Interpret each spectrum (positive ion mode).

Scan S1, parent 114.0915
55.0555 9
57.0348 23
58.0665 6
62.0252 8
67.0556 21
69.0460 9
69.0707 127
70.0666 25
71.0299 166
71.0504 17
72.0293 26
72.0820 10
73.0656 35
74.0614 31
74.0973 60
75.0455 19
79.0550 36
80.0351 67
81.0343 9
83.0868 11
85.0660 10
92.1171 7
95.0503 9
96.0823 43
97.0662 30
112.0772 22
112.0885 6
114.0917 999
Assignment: The ion is C6H12NO+. This scan alone may not settle the call. RT 0.5 min.

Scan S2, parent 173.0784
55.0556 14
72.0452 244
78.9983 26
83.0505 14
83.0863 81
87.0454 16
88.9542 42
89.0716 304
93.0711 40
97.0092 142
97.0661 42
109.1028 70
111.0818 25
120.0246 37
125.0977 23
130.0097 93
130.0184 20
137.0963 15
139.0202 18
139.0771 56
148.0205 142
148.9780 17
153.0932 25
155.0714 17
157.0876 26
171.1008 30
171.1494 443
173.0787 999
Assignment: Best ion formula, uncertain: C6H14NaO4+. The call may need more than this one scan. Some main peaks are unassigned, so the spectrum may be mixed. RT 0.7 min.

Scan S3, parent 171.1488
55.0552 87 C4H7+ (loss of C5H12N2O)
71.0506 22
72.0452 579 C3H6NO+ (loss of C6H13N)
78.9978 116
83.0863 173 C6H11+ (loss of C3H8N2O)
88.9541 57
89.0716 642 C3H9N2O+ (loss of C6H10)
93.0716 56
97.0082 318
99.0453 31
106.9929 18
107.0871 46
109.0662 22
109.1020 79 C8H13+ (loss of CH6N2O)
111.0456 17
111.0821 38
120.0254 148
121.0085 29
125.0979 57
128.0212 66
129.0218 20
130.0083 215
130.0179 45
135.0820 40
148.0186 325
148.9791 39
153.0913 76
171.1495 999 C9H19N2O+ (precursor)
Assignment: Likely formula C9H18N2O ([M+H]+, ion C9H19N2O+). RT 0.7 min.
Ranked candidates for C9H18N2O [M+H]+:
- 3-Cyclohexyl-1,1-dimethylurea, CN(C)C(=O)NC1CCCCC1 41%
- not listed 59%

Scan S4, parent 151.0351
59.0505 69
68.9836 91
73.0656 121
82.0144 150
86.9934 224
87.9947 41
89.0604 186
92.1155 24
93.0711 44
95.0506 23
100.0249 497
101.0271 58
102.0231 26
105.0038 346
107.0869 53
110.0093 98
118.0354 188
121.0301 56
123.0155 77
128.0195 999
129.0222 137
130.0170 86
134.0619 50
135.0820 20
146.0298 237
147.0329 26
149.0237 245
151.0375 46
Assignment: Reads as magnesium adduct ion (MgC5H7N2O2+). RT 0.5 min.

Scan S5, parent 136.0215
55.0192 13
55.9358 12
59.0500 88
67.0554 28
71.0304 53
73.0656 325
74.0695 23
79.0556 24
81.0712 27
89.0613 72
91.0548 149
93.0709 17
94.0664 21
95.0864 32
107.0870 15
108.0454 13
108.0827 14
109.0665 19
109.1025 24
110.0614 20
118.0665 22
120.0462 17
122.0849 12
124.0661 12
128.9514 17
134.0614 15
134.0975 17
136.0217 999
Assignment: Best ion formula, uncertain: C7H6NS+. The call may need more than this one scan. RT 0.6 min.

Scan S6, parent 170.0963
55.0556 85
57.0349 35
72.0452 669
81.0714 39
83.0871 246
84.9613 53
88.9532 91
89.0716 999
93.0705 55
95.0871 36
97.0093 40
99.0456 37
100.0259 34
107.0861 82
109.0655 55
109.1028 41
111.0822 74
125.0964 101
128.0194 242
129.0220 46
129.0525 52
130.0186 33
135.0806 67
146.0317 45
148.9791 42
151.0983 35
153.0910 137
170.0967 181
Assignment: Best ion formula, uncertain: C12H12N+. The call may need more than this one scan. Some main peaks are unassigned, so the spectrum may be mixed. RT 0.6 min.

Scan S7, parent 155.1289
58.0661 54 C3H8N+ (loss of C4H7N3)
73.0769 38 C3H9N2+ (loss of C4H6N2)
83.0869 7
85.0767 196 C4H9N2+ (loss of C3H6N2)
112.0873 316 C5H10N3+ (loss of C2H5N)
113.0920 17
113.9647 5
155.1292 999 C7H15N4+ (precursor)
Assignment: [M+H]+ of C7H14N4; a weak lead is 1,3,6,8-tetrazatricyclo[4.3.1.13,8]undecane, C1CN2CN3CN1CN(C2)C3 or something close to it. RT 0.5 min.
Ranked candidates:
- 1,3,6,8-tetrazatricyclo[4.3.1.13,8]undecane, C1CN2CN3CN1CN(C2)C3 as [M+H]+ 39%
- 2-methyl-1,3,5,7-tetrazatricyclo[3.3.1.13,7]decane, CC1N2CN3CN(C2)CN1C3 as [M+H]+ 8%
- 1-methyl-3,5,7-triaza-1-azoniatricyclo[3.3.1.13,7]decane, C[N+]12CN3CN(CN(C3)C1)C2 as [M]+ 5%
- not listed 48%

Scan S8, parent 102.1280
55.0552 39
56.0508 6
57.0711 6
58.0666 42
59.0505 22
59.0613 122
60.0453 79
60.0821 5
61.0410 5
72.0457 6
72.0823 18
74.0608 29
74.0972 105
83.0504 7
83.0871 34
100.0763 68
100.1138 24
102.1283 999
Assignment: The ion is C6H16N+. This scan alone may not settle the call. RT 0.6 min.

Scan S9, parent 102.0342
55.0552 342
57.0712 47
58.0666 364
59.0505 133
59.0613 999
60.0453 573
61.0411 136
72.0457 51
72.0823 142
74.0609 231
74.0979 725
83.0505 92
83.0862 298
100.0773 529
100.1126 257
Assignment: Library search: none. No confident formula. RT 0.6 min.

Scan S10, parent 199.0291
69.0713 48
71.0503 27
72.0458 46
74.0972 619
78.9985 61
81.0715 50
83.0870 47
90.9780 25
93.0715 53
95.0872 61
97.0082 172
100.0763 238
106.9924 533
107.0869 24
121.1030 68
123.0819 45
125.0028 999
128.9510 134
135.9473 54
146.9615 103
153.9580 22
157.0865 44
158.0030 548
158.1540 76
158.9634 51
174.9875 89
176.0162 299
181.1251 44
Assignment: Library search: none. No confident formula. RT 0.7 min.

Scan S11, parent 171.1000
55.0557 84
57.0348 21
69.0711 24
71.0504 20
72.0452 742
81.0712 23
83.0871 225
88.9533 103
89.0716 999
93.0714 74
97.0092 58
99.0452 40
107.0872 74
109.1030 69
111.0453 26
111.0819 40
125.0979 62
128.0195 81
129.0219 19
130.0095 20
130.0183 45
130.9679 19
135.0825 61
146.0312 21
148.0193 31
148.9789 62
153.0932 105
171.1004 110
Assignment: Best ion formula, uncertain: C7H16NaO3+. This ion alone may not settle the call. Some main peaks are unassigned, so the spectrum may be mixed. RT 0.6 min.

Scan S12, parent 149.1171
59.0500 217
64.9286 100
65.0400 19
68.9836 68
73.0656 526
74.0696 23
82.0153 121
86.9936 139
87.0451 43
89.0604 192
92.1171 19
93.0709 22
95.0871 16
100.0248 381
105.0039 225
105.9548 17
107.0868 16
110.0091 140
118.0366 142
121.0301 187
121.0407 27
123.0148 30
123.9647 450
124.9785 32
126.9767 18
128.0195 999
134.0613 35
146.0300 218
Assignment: Likely formula C7H16O3 ([M+H]+, ion C7H17O3+). Some main peaks are unassigned, so the spectrum may be mixed. RT 0.5 min.

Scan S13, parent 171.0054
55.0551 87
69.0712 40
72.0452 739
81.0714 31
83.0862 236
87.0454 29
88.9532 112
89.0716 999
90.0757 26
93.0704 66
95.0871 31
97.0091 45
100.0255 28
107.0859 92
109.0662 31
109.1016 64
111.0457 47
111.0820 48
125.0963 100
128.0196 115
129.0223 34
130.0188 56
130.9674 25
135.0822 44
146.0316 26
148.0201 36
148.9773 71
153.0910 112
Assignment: Best ion formula, uncertain: C8H4NaO3+. This ion alone may not settle the call. Some main peaks are unassigned, so the spectrum may be mixed. RT 0.6 min.

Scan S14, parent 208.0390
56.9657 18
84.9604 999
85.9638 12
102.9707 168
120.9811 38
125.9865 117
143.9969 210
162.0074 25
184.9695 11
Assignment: Reads as calcium adduct ion (CaC7H10N3O2+). RT 0.7 min.

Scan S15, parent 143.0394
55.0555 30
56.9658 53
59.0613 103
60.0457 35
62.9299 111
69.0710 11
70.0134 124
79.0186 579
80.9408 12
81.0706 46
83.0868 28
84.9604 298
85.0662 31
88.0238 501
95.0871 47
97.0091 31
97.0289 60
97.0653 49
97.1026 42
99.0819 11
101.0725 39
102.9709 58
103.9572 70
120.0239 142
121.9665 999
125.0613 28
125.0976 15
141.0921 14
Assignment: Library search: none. No confident formula. RT 0.6 min.

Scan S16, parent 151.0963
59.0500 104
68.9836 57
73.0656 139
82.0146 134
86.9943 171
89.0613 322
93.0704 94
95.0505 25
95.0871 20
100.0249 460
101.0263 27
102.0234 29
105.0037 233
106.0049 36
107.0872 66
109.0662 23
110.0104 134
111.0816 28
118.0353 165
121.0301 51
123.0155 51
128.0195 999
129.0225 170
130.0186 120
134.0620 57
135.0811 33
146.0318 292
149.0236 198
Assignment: The ion is C6H15O4+. Some main peaks are unassigned, so the spectrum may be mixed. RT 0.5 min.

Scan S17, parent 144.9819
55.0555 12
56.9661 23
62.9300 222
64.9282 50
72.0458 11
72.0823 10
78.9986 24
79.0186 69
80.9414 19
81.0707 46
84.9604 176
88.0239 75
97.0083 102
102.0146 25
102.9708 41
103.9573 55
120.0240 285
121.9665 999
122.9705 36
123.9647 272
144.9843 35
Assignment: Reads as inorganic or metal-containing ion. RT 0.7 min.

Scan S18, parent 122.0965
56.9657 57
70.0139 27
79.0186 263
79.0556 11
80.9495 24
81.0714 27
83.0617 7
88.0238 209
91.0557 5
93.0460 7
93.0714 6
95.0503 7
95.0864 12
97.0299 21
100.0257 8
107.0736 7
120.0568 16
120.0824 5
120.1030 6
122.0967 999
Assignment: Best ion formula, uncertain: C8H12N+. This scan alone may not settle the call. RT 0.5 min.

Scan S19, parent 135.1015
53.9173 38
59.0503 132 C3H7O+ (loss of C3H8O2)
71.0304 56
73.0656 999 C4H9O+ (loss of C2H6O2)
74.0694 38
77.1109 32
79.0556 47
81.0715 44
83.8782 36
88.0229 55
89.0611 154
91.0549 419
94.0662 65
95.1158 31
108.0642 34
108.0819 40
110.0805 30
120.0462 38
124.0777 37
133.1022 54
Assignment: [M+H]+ of C6H14O3; best candidate, uncertain: 2-(2-Ethoxyethoxy)ethanol, CCOCCOCCO. Class: Organooxygen compounds. This scan alone may not settle the call. RT 0.6 min.
Ranked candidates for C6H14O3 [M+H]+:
- 2-(2-Ethoxyethoxy)ethanol, CCOCCOCCO 63%
- not listed 37%

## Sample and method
Study organism: Law enforcement seizures, Powder
Sample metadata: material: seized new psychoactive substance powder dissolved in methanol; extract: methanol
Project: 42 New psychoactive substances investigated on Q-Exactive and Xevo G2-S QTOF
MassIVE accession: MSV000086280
